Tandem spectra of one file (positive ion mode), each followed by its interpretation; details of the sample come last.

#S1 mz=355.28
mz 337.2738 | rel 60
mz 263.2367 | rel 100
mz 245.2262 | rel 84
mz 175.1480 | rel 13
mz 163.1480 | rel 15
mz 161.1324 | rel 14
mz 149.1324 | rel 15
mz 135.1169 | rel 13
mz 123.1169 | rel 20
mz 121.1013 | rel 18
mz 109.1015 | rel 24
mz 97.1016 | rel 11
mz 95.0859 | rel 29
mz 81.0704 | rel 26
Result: By mass alone: 149.1324 C11H17+, 135.1169 C10H15+, 123.1169 C9H15+, 121.1013 C9H13+, 109.1015 C8H13+, 97.1016 C7H13+, 95.0859 C7H11+, 81.0704 C6H9+. Observed at 7.6 min.

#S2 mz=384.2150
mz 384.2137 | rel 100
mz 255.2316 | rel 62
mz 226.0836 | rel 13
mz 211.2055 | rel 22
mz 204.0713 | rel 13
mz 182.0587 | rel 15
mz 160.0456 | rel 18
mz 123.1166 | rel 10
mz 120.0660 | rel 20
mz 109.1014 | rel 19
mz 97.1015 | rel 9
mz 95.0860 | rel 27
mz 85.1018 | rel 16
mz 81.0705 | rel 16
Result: By mass alone: 123.1166 C9H15+, 120.0660 C4H10NO3+, 109.1014 C8H13+, 97.1015 C7H13+, 95.0860 C7H11+, 85.1018 C6H13+, 81.0705 C6H9+. Observed at 7.6 min.

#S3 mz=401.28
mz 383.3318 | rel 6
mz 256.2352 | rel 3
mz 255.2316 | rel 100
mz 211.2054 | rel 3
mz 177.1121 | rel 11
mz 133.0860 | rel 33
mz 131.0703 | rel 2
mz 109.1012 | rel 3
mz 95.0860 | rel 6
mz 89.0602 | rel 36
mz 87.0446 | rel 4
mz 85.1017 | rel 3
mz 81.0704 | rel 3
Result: By mass alone: 95.0860 C7H11+, 89.0602 C4H9O2+. Often a marker: 89.0602 (polyethylene glycol unit); isomers are possible. Observed at 7.6 min.

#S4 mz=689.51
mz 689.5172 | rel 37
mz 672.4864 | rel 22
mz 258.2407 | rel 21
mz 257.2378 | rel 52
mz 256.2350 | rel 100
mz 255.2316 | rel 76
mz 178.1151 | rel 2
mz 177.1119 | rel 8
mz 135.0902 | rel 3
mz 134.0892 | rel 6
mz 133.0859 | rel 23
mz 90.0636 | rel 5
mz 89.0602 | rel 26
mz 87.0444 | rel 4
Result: By mass alone: 89.0602 C4H9O2+. Often a marker: 89.0602 (polyethylene glycol unit); isomers are possible. Observed at 7.6 min.

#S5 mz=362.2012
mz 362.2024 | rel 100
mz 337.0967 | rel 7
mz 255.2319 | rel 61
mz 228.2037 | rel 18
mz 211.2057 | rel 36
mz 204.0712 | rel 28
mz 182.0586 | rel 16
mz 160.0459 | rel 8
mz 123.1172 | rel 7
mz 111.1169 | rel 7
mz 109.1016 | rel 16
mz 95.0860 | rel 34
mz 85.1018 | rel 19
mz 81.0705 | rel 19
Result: By mass alone: 123.1172 C9H15+, 111.1169 C8H15+, 109.1016 C8H13+, 95.0860 C7H11+, 85.1018 C6H13+, 81.0705 C6H9+. Observed at 7.7 min.

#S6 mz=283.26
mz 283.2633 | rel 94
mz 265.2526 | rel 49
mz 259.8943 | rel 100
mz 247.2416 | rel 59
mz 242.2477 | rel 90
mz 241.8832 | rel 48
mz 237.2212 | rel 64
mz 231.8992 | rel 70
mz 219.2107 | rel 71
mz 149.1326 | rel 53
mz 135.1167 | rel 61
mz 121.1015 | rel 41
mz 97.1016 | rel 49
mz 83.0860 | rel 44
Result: By mass alone: 83.0860 C6H11+. Observed at 7.8 min.

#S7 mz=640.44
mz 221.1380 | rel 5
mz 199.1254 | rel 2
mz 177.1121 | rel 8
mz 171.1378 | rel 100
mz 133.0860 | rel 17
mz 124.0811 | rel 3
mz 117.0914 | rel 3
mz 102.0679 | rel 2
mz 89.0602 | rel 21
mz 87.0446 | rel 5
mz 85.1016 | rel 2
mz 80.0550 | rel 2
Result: By mass alone: 89.0602 C4H9O2+, 87.0446 C4H7O2+. Often a marker: 89.0602 (polyethylene glycol unit); isomers are possible. Observed at 7.8 min.

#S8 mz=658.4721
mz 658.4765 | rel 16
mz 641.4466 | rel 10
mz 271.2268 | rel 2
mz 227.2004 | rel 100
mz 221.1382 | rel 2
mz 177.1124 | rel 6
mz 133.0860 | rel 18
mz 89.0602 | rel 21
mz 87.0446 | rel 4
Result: By mass alone: 89.0602 C4H9O2+. Often a marker: 89.0602 (polyethylene glycol unit); isomers are possible. Observed at 7.8 min.

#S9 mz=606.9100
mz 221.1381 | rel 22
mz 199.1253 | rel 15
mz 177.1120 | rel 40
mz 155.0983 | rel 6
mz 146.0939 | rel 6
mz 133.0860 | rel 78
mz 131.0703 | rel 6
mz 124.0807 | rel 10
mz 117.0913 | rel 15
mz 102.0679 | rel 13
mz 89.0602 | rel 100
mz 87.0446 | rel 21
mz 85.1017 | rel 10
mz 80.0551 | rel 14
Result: By mass alone: 117.0913 C6H13O2+, 89.0602 C4H9O2+, 87.0446 C4H7O2+, 85.1017 C6H13+. Often a marker: 89.0602 (polyethylene glycol unit); isomers are possible. Observed at 7.9 min.

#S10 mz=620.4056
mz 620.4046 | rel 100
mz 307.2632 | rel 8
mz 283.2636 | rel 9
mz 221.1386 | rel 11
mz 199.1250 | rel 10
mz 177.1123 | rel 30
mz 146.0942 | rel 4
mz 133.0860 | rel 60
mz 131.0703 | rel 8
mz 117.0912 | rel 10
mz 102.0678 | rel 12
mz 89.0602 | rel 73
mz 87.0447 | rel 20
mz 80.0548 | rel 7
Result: By mass alone: 117.0912 C6H13O2+, 89.0602 C4H9O2+, 87.0447 C4H7O2+. Often a marker: 89.0602 (polyethylene glycol unit); isomers are possible. Observed at 7.9 min.

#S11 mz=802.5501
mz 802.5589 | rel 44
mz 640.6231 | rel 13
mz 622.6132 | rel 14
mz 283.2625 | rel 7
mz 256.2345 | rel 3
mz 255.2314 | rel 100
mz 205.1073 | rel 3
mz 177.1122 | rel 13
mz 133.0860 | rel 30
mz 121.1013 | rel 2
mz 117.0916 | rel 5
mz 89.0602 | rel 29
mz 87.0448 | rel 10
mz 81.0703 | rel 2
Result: By mass alone: 89.0602 C4H9O2+, 87.0448 C4H7O2+. Often a marker: 89.0602 (polyethylene glycol unit); isomers are possible. Observed at 7.9 min.

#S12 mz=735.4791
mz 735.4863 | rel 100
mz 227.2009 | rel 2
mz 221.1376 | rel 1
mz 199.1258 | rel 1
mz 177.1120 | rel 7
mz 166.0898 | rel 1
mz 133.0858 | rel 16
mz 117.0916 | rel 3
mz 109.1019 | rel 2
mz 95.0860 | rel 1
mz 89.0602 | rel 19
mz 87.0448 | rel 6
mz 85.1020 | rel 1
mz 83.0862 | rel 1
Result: By mass alone: 117.0916 C6H13O2+, 109.1019 C8H13+, 95.0860 C7H11+, 89.0602 C4H9O2+, 87.0448 C4H7O2+, 85.1020 C6H13+, 83.0862 C6H11+. Often a marker: 89.0602 (polyethylene glycol unit); isomers are possible. Observed at 8.0 min.

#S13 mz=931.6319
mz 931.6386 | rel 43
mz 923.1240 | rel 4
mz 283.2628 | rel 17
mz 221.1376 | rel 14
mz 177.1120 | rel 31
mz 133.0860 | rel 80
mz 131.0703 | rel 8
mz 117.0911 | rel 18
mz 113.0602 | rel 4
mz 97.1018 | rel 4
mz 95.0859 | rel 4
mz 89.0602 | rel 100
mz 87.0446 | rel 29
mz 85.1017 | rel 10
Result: By mass alone: 89.0602 C4H9O2+, 87.0446 C4H7O2+, 85.1017 C6H13+. Often a marker: 89.0602 (polyethylene glycol unit); isomers are possible. Observed at 8.0 min.

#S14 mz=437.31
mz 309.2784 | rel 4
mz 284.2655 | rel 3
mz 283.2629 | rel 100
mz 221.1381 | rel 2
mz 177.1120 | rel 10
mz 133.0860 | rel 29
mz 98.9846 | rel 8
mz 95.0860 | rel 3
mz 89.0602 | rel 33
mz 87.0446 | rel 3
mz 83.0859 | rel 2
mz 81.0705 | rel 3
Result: By mass alone: 89.0602 C4H9O2+. Often a marker: 89.0602 (polyethylene glycol unit); isomers are possible. Observed at 8.2 min.

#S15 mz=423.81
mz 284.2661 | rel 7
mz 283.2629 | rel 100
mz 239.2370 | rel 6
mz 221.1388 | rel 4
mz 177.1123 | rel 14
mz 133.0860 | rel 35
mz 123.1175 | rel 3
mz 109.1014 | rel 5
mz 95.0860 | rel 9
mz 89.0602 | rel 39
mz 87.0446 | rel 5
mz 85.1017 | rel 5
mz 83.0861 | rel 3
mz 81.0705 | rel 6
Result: By mass alone: 109.1014 C8H13+, 95.0860 C7H11+, 89.0602 C4H9O2+, 87.0446 C4H7O2+, 81.0705 C6H9+. Often a marker: 89.0602 (polyethylene glycol unit); isomers are possible. Observed at 8.2 min.

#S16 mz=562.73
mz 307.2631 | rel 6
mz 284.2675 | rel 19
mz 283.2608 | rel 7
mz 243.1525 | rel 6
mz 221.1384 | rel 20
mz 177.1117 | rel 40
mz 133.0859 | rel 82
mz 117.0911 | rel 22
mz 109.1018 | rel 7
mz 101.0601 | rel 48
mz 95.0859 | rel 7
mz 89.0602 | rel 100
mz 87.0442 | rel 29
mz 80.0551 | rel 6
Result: By mass alone: 117.0911 C6H13O2+, 109.1018 C8H13+, 101.0601 C5H9O2+, 95.0859 C7H11+, 89.0602 C4H9O2+, 87.0442 C4H7O2+. Often a marker: 89.0602 (polyethylene glycol unit); isomers are possible. Observed at 8.2 min.

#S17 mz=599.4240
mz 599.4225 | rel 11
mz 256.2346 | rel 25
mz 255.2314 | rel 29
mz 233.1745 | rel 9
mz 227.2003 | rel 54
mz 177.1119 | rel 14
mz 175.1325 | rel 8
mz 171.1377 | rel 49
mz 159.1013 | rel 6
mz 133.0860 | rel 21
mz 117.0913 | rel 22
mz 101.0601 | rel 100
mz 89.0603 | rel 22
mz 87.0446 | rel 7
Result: By mass alone: 117.0913 C6H13O2+, 101.0601 C5H9O2+, 89.0603 C4H9O2+, 87.0446 C4H7O2+. Often a marker: 89.0603 (polyethylene glycol unit); isomers are possible. Observed at 8.4 min.

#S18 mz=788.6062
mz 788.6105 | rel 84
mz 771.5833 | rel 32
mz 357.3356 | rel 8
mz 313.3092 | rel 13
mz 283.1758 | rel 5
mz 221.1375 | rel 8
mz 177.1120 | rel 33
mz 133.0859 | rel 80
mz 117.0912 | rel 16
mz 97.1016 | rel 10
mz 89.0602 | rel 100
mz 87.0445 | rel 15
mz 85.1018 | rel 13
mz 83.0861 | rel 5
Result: By mass alone: 117.0912 C6H13O2+, 97.1016 C7H13+, 89.0602 C4H9O2+, 87.0445 C4H7O2+, 85.1018 C6H13+. Often a marker: 89.0602 (polyethylene glycol unit); isomers are possible. Observed at 8.5 min.

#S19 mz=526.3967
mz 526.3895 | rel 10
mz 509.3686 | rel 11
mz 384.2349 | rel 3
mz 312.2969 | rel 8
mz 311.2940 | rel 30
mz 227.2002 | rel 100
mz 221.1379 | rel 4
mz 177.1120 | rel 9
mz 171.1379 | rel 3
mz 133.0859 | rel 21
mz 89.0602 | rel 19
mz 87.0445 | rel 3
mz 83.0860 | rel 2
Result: By mass alone: 89.0602 C4H9O2+. Often a marker: 89.0602 (polyethylene glycol unit); isomers are possible. Observed at 8.6 min.

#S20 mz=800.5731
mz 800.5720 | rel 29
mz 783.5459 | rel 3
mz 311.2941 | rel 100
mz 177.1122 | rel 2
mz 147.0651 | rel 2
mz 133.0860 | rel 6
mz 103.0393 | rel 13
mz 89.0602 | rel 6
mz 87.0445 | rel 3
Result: By mass alone: 103.0393 C4H7O3+, 89.0602 C4H9O2+. Observed at 8.6 min.

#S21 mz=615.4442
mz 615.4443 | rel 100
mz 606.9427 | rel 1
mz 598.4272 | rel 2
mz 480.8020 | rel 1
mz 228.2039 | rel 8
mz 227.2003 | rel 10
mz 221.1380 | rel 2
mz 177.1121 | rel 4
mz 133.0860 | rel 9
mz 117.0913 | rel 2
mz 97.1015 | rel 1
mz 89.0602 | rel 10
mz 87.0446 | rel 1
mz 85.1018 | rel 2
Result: By mass alone: 117.0913 C6H13O2+, 97.1015 C7H13+, 89.0602 C4H9O2+, 87.0446 C4H7O2+, 85.1018 C6H13+. Often a marker: 89.0602 (polyethylene glycol unit); isomers are possible. Observed at 8.9 min.

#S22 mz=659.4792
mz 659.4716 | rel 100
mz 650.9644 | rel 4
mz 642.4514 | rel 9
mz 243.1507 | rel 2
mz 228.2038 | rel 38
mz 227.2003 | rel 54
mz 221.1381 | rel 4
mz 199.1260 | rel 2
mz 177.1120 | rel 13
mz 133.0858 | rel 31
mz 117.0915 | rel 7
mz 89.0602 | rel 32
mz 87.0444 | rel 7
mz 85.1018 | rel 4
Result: By mass alone: 117.0915 C6H13O2+, 89.0602 C4H9O2+, 87.0444 C4H7O2+, 85.1018 C6H13+. Often a marker: 89.0602 (polyethylene glycol unit); isomers are possible. Observed at 9.0 min.

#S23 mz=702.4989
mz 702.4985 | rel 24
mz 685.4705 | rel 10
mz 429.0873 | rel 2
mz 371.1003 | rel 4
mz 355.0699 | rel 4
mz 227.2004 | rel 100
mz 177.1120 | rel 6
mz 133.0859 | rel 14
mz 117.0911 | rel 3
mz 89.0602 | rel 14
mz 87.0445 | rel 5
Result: By mass alone: 89.0602 C4H9O2+. Observed at 9.0 min.

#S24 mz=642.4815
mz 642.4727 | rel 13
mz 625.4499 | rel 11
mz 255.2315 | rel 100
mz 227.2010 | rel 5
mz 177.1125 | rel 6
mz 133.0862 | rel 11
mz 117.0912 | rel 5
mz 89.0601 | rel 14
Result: By mass alone: 133.0862 C6H13O3+, 89.0601 C4H9O2+. Observed at 9.0 min.

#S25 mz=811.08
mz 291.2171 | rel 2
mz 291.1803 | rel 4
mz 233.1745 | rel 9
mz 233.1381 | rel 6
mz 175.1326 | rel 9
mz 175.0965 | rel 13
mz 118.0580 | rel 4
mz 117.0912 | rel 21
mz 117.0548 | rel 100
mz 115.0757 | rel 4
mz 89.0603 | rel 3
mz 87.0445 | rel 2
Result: By mass alone: 117.0912 C6H13O2+, 117.0548 C5H9O3+. Observed at 9.0 min.

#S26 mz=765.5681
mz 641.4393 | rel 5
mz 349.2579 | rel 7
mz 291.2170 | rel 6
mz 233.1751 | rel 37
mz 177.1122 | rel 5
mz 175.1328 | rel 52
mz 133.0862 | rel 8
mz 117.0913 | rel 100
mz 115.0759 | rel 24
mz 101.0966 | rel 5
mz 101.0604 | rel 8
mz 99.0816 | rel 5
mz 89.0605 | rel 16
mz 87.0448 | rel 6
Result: By mass alone: 133.0862 C6H13O3+, 117.0913 C6H13O2+, 115.0759 C6H11O2+, 101.0604 C5H9O2+, 89.0605 C4H9O2+, 87.0448 C4H7O2+. Often a marker: 89.0605 (polyethylene glycol unit); isomers are possible. Observed at 9.1 min.

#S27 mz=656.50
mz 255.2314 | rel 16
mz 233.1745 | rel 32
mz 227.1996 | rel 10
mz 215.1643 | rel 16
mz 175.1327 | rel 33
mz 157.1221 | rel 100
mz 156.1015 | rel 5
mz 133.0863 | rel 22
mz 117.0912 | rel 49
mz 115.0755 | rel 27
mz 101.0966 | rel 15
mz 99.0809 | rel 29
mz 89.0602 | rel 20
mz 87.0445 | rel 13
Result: By mass alone: 133.0863 C6H13O3+, 117.0912 C6H13O2+, 115.0755 C6H11O2+, 101.0966 C6H13O+, 99.0809 C6H11O+, 89.0602 C4H9O2+, 87.0445 C4H7O2+. Often a marker: 133.0863 (polyethylene glycol unit), 89.0602 (polyethylene glycol unit); isomers are possible. Observed at 9.2 min.

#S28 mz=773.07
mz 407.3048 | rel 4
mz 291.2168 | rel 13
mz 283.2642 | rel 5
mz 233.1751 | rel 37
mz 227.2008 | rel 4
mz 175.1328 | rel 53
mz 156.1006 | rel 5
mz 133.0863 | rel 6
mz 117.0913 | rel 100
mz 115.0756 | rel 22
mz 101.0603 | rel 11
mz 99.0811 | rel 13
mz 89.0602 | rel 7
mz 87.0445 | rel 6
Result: By mass alone: 133.0863 C6H13O3+, 117.0913 C6H13O2+, 115.0756 C6H11O2+, 101.0603 C5H9O2+, 99.0811 C6H11O+, 89.0602 C4H9O2+, 87.0445 C4H7O2+. Observed at 9.3 min.

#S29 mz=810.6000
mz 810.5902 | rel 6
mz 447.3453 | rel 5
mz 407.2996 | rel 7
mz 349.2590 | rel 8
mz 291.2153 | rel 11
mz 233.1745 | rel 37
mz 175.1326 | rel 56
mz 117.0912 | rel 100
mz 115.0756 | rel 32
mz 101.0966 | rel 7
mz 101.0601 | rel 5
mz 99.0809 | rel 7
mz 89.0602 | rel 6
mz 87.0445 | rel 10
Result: By mass alone: 117.0912 C6H13O2+, 115.0756 C6H11O2+, 101.0966 C6H13O+, 99.0809 C6H11O+, 89.0602 C4H9O2+, 87.0445 C4H7O2+. Observed at 9.4 min.

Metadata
Organism: Homo sapiens
Instrument: Q Exactive
Method: Q Exactive
Material: feces
Project: AMG SeedGrant
Tags: fecal, American gut, uk gut
